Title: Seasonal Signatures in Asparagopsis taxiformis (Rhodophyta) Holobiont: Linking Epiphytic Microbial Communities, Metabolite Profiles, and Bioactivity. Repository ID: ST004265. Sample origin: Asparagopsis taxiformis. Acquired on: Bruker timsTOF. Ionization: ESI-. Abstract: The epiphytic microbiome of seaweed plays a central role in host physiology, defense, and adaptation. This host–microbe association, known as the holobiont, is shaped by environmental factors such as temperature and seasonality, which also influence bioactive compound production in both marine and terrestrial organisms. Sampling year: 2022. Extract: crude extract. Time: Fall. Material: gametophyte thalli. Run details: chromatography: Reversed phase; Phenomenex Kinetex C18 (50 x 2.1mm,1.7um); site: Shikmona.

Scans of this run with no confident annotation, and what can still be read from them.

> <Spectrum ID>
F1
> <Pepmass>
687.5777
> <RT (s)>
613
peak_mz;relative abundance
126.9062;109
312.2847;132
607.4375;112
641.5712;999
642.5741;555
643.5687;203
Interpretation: Likely inorganic or metal-containing ion. (p = 0.80)

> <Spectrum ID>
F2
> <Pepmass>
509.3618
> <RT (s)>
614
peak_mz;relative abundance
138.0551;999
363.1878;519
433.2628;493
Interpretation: Best ion formula, uncertain: C27H54ClO6-. Another ion of the same compound would help confirm this. Some main peaks are unassigned, so the spectrum may be mixed.

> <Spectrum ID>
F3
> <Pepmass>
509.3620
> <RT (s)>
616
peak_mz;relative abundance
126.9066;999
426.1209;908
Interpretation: Best ion formula, uncertain: C27H54ClO6-. Another ion of the same compound would help confirm this. Some main peaks are unassigned, so the spectrum may be mixed.
